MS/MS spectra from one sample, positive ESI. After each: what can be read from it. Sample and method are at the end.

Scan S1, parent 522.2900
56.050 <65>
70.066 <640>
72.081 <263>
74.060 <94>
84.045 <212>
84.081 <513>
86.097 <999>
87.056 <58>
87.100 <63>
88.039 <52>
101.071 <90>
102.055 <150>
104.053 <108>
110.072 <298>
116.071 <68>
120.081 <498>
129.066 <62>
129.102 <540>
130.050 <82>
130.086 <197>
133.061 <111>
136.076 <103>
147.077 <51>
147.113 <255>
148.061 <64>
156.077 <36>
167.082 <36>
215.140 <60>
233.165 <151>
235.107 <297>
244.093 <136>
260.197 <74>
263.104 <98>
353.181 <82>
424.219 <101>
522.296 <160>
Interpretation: Ion formula probably C25H40N5O7+. (p = 0.72). RT = 2.1 min.
Peaks: 56.050 = C3H6N+; 70.066 = C4H8N+; 72.081 = C4H10N+; 74.060 = C3H8NO+; 84.045 = C4H6NO+; 84.081 = C5H10N+; 86.097 = C5H12N+; 87.056 = C3H7N2O+; 88.039 = C3H6NO2+; 101.071 = C4H9N2O+; 102.055 = C4H8NO2+; 110.072 = C5H8N3+; 116.071 = C5H10NO2+; 120.081 = C8H10N+; 129.066 = C5H9N2O2+; 130.050 = C5H8NO3+; 130.086 = C6H12NO2+; 133.061 = C4H9N2O3+; 136.076 = C8H10NO+; 147.077 = C5H11N2O3+; 147.113 = C6H15N2O2+; 215.140 = C10H19N2O3+; 233.165 = C14H21N2O+; 235.107 = C12H15N2O3+; 244.093 = C9H14N3O5+; 260.197 = C12H26N3O3+; 263.104 = C13H15N2O4+; 353.181 = C16H25N4O5+; 424.219 = C19H30N5O6+ (C6H10O lost); 522.296 = C25H40N5O7+ (precursor)

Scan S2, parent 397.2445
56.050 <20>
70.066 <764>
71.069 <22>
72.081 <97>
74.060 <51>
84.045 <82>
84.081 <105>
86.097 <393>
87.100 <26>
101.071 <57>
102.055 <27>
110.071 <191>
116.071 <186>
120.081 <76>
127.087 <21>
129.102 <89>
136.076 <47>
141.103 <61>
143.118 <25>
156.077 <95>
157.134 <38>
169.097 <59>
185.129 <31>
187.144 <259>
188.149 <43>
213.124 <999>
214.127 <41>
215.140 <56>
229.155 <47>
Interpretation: Likely formula C19H32N4O5 ([M+H]+, ion C19H33N4O5+). Class: Polypeptides. (p = 0.73). RT = 2.1 min.
Peaks: 70.066 = C4H8N+; 72.081 = C4H10N+; 74.060 = C3H8NO+; 84.045 = C4H6NO+; 84.081 = C5H10N+; 86.097 = C5H12N+; 101.071 = C4H9N2O+; 110.071 = C5H8N3+; 116.071 = C5H10NO2+; 120.081 = C8H10N+; 136.076 = C8H10NO+; 141.103 = C7H13N2O+; 156.077 = C6H10N3O2+; 169.097 = C8H13N2O2+; 187.144 = C9H19N2O2+; 213.124 = C10H17N2O3+; 215.140 = C10H19N2O3+; 229.155 = C11H21N2O3+

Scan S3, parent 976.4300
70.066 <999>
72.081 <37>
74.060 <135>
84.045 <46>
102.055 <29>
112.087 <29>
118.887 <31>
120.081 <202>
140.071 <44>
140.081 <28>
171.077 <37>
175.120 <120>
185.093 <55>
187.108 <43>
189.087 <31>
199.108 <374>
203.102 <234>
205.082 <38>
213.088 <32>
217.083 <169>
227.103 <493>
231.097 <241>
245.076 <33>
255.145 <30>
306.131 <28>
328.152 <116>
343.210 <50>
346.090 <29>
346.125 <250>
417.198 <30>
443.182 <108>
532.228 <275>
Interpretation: Fragments with one fitting formula: 120.081 C8H10N+, 74.060 C3H8NO+, 70.066 C4H8N+. Possible markers: 120.081 (phenylalanine immonium), 70.066 (proline immonium). RT = 2.1 min

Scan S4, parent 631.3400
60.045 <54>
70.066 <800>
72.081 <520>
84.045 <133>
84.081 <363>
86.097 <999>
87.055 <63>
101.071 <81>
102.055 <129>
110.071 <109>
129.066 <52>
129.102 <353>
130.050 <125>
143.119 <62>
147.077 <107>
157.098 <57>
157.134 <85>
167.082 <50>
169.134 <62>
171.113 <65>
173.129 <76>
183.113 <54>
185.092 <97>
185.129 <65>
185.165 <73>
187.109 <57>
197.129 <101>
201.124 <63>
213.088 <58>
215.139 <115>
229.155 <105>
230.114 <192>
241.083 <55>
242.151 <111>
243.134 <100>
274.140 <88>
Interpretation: Ion formula probably C26H47N8O10+. A better scan would help confirm this. (p = 0.77). RT = 2.3 min.
Peaks: 60.045 = C2H6NO+; 70.066 = C4H8N+; 72.081 = C4H10N+; 84.045 = C4H6NO+; 84.081 = C5H10N+; 86.097 = C5H12N+; 87.055 = C3H7N2O+; 101.071 = C4H9N2O+; 102.055 = C4H8NO2+; 110.071 = C5H8N3+; 129.066 = C5H9N2O2+; 130.050 = C5H8NO3+; 143.119 = C7H15N2O+; 147.077 = C5H11N2O3+; 157.098 = C7H13N2O2+; 157.134 = C8H17N2O+; 167.082 = C8H11N2O2+; 169.134 = C9H17N2O+; 171.113 = C8H15N2O2+; 173.129 = C8H17N2O2+; 183.113 = C9H15N2O2+; 185.092 = C8H13N2O3+; 185.129 = C9H17N2O2+; 185.165 = C10H21N2O+; 187.109 = C8H15N2O3+; 197.129 = C10H17N2O2+; 201.124 = C9H17N2O3+; 213.088 = C9H13N2O4+; 215.139 = C10H19N2O3+; 229.155 = C11H21N2O3+; 230.114 = C9H16N3O4+; 242.151 = C11H20N3O3+; 243.134 = C11H19N2O4+; 274.140 = C11H20N3O5+

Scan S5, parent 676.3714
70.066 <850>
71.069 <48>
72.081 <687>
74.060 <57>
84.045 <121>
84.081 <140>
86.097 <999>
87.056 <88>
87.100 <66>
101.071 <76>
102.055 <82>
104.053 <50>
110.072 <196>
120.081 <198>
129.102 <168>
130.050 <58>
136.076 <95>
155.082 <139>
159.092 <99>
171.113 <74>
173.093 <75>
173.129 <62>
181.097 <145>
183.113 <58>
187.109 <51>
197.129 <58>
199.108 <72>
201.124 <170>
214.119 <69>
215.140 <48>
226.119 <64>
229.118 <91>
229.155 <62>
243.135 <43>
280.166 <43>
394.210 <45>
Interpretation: Likely formula C32H49N7O9 ([M+H]+, ion C32H50N7O9+). (p = 0.83). RT = 3.0 min.
Peaks: 70.066 = C4H8N+; 72.081 = C4H10N+; 74.060 = C3H8NO+; 84.045 = C4H6NO+; 84.081 = C5H10N+; 86.097 = C5H12N+; 87.056 = C3H7N2O+; 101.071 = C4H9N2O+; 102.055 = C4H8NO2+; 110.072 = C5H8N3+; 120.081 = C8H10N+; 130.050 = C5H8NO3+; 136.076 = C8H10NO+; 155.082 = C7H11N2O2+; 159.092 = C10H11N2+; 171.113 = C8H15N2O2+; 173.093 = C7H13N2O3+; 173.129 = C8H17N2O2+; 181.097 = C9H13N2O2+; 183.113 = C9H15N2O2+; 187.109 = C8H15N2O3+; 197.129 = C10H17N2O2+; 199.108 = C9H15N2O3+; 201.124 = C9H17N2O3+; 214.119 = C9H16N3O3+; 215.140 = C10H19N2O3+; 226.119 = C10H16N3O3+; 229.118 = C10H17N2O4+; 229.155 = C11H21N2O3+; 243.135 = C11H19N2O4+; 280.166 = C14H22N3O3+; 394.210 = C18H28N5O5+

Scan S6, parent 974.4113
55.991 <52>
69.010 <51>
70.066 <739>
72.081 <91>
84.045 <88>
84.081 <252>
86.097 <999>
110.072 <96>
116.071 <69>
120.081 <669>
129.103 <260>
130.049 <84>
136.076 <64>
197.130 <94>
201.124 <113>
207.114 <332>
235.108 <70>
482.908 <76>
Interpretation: Ion formula probably C43H60N9O17+. Class: Polypeptides. (p = 0.73). RT = 3.1 min.
Peaks: 70.066 = C4H8N+; 72.081 = C4H10N+; 84.045 = C4H6NO+; 84.081 = C5H10N+; 86.097 = C5H12N+; 110.072 = C5H8N3+; 116.071 = C5H10NO2+; 120.081 = C8H10N+; 130.049 = C5H8NO3+; 136.076 = C8H10NO+; 197.130 = C10H17N2O2+; 201.124 = C9H17N2O3+; 207.114 = C11H15N2O2+; 235.108 = C12H15N2O3+

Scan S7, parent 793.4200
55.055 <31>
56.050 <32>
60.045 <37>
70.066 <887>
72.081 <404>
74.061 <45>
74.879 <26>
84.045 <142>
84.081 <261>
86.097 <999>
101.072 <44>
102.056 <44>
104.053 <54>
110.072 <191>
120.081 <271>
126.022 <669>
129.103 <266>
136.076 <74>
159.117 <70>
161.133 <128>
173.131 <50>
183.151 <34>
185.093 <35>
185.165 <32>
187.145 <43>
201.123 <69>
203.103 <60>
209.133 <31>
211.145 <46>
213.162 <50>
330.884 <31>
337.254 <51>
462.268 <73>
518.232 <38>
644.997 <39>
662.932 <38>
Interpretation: Fragments with one fitting formula: 161.133 C12H17+, 159.117 C12H15+, 136.076 C8H10NO+, 120.081 C8H10N+, 110.072 C5H8N3+, 86.097 C5H12N+, 84.081 C5H10N+, 84.045 C4H6NO+, 72.081 C4H10N+, 70.066 C4H8N+. Possible markers: 120.081 (phenylalanine immonium), 110.072 (histidine immonium), 86.097 (leucine or isoleucine immonium). RT = 3.7 min

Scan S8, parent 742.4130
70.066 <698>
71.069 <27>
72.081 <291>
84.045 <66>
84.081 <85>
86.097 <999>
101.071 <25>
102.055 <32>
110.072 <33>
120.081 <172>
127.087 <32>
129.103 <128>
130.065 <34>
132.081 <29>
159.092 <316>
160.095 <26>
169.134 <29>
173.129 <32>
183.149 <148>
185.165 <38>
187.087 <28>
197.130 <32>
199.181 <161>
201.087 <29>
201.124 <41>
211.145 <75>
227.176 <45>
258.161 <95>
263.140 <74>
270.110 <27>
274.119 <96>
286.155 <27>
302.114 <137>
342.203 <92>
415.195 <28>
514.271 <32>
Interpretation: Formula candidates: C36H60N3O13+ 0.18. Fragments with one fitting formula: 159.092 C10H11N2+, 120.081 C8H10N+, 86.097 C5H12N+, 84.081 C5H10N+, 84.045 C4H6NO+, 72.081 C4H10N+, 70.066 C4H8N+. Possible markers: 159.092 (tryptophan immonium), 120.081 (phenylalanine immonium), 86.097 (leucine or isoleucine immonium). RT = 3.7 min

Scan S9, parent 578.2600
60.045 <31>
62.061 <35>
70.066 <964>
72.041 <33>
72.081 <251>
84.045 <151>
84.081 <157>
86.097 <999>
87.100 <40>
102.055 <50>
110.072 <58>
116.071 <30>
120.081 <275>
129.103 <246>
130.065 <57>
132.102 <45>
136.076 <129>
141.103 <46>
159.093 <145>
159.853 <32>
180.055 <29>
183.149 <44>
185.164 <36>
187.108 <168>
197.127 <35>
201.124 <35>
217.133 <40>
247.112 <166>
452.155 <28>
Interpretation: Fragments with one fitting formula: 159.093 C10H11N2+, 136.076 C8H10NO+, 130.065 C9H8N+, 120.081 C8H10N+, 110.072 C5H8N3+, 102.055 C4H8NO2+, 86.097 C5H12N+, 84.081 C5H10N+, 84.045 C4H6NO+, 72.081 C4H10N+, 70.066 C4H8N+. Possible markers: 120.081 (phenylalanine immonium), 86.097 (leucine or isoleucine immonium), 84.081 (lysine or pipecolate immonium). RT = 3.9 min

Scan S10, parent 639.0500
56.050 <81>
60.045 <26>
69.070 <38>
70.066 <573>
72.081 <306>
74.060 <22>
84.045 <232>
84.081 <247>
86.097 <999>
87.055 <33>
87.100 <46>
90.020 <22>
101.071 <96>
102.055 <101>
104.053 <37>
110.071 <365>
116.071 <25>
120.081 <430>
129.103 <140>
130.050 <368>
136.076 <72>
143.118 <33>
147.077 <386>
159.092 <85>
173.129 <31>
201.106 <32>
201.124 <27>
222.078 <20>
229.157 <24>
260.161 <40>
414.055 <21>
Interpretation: Fragments with one fitting formula: 159.092 C10H11N2+, 147.077 C5H11N2O3+, 136.076 C8H10NO+, 130.050 C5H8NO3+, 120.081 C8H10N+, 110.071 C5H8N3+, 102.055 C4H8NO2+, 101.071 C4H9N2O+, 86.097 C5H12N+, 84.081 C5H10N+, 84.045 C4H6NO+, 72.081 C4H10N+, 70.066 C4H8N+, 56.050 C3H6N+. Possible markers: 120.081 (phenylalanine immonium), 110.071 (histidine immonium), 86.097 (leucine or isoleucine immonium). RT = 3.9 min

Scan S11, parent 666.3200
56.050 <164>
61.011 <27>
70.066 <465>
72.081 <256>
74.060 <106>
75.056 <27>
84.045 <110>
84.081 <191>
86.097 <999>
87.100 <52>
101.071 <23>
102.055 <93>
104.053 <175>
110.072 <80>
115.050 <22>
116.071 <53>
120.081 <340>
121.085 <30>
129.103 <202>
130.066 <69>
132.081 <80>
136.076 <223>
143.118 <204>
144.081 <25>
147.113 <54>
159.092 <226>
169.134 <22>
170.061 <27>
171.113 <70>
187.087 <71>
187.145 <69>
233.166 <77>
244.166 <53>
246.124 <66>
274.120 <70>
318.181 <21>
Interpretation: Formula candidates: C27H48N5O14+ 0.13. Fragments with one fitting formula: 159.092 C10H11N2+, 147.113 C6H15N2O2+, 143.118 C7H15N2O+, 136.076 C8H10NO+, 132.081 C9H10N+, 130.066 C9H8N+, 120.081 C8H10N+, 116.071 C5H10NO2+, 110.072 C5H8N3+, 102.055 C4H8NO2+, 86.097 C5H12N+, 84.081 C5H10N+, 84.045 C4H6NO+, 74.060 C3H8NO+, 72.081 C4H10N+, 70.066 C4H8N+, 56.050 C3H6N+. Possible markers: 159.092 (tryptophan immonium), 136.076 (tyrosine immonium), 120.081 (phenylalanine immonium). RT = 3.9 min

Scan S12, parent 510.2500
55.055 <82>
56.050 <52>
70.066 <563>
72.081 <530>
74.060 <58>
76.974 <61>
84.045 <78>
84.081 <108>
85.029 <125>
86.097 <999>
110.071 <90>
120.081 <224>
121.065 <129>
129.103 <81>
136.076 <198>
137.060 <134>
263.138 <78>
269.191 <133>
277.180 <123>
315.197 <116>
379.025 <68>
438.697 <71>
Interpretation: Formula candidates: C29H36NO7+ 0.67. If right, neutral C29H35NO7, [M+H]+. Assuming C29H36NO7+: main product ions: 315.197 C20H27O3+, 277.180 C17H25O3+, 269.191 C19H25O+, 137.060 C8H9O2+, 136.076 C8H10NO+, 121.065 C8H9O+, 120.081 C8H10N+, 86.097 C5H12N+, 85.029 C4H5O2+, 84.081 C5H10N+, 84.045 C4H6NO+, 74.060 C3H8NO+, 72.081 C4H10N+, 70.066 C4H8N+, 56.050 C3H6N+, 55.055 C4H7+. RT = 3.9 min

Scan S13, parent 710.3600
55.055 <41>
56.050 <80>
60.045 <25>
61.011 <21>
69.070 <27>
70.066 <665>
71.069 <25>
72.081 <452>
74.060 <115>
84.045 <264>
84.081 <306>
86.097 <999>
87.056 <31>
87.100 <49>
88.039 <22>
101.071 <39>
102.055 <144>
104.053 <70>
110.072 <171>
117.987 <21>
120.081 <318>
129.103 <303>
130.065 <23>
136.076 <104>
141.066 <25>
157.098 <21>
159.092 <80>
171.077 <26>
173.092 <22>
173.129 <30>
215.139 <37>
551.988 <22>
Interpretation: Formula candidates: C36H53N3NaO10+ 0.19. Fragments with one fitting formula: 159.092 C10H11N2+, 136.076 C8H10NO+, 120.081 C8H10N+, 110.072 C5H8N3+, 102.055 C4H8NO2+, 86.097 C5H12N+, 84.081 C5H10N+, 84.045 C4H6NO+, 74.060 C3H8NO+, 72.081 C4H10N+, 70.066 C4H8N+, 56.050 C3H6N+. Possible markers: 120.081 (phenylalanine immonium), 110.072 (histidine immonium), 86.097 (leucine or isoleucine immonium). RT = 4.1 min

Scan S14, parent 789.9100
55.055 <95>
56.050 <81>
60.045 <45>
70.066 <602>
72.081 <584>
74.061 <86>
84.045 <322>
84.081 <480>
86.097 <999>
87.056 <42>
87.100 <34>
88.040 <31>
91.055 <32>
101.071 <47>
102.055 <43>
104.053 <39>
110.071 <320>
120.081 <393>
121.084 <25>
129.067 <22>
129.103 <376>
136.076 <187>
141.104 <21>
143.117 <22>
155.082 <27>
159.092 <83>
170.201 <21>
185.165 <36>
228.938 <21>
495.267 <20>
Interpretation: Fragments with one fitting formula: 159.092 C10H11N2+, 136.076 C8H10NO+, 120.081 C8H10N+, 110.071 C5H8N3+, 86.097 C5H12N+, 84.081 C5H10N+, 84.045 C4H6NO+, 74.061 C3H8NO+, 72.081 C4H10N+, 70.066 C4H8N+, 56.050 C3H6N+, 55.055 C4H7+. Possible markers: 136.076 (tyrosine immonium), 120.081 (phenylalanine immonium), 110.071 (histidine immonium). RT = 4.5 min

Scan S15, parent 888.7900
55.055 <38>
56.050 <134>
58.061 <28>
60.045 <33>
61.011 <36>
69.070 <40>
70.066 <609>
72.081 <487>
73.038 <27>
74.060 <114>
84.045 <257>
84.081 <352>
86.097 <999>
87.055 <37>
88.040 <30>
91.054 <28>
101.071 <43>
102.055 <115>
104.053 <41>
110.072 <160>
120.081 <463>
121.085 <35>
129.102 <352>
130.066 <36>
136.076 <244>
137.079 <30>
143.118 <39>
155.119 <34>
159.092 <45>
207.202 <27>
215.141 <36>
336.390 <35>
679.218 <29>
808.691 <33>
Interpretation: Fragments with one fitting formula: 136.076 C8H10NO+, 120.081 C8H10N+, 110.072 C5H8N3+, 102.055 C4H8NO2+, 86.097 C5H12N+, 84.081 C5H10N+, 84.045 C4H6NO+, 74.060 C3H8NO+, 72.081 C4H10N+, 70.066 C4H8N+, 56.050 C3H6N+. Possible markers: 136.076 (tyrosine immonium), 120.081 (phenylalanine immonium), 110.072 (histidine immonium). RT = 5.3 min

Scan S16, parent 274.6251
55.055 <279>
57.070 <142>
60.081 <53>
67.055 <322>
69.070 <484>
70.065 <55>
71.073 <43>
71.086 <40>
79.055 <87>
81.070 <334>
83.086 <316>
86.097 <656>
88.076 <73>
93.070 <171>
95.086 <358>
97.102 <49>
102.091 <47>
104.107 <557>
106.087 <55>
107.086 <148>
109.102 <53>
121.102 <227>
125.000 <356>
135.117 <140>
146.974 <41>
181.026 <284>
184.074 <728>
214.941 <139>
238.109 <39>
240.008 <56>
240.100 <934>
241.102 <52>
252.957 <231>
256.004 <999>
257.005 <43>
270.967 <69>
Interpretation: Fragments with one fitting formula: 70.065 C4H8N+, 69.070 C5H9+, 67.055 C5H7+, 60.081 C3H10N+, 57.070 C4H9+, 55.055 C4H7+. RT = 5.8 min

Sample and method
Organism or sample type: Mus musculus
MS platform: Q Exactive
Preparation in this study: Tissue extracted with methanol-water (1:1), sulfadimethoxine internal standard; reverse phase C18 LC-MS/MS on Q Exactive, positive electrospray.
Extract: methanol-water (1:1)
Method: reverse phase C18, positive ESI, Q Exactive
Material: duodenum
Data set: ABX 3D Mouse Plates 1-16
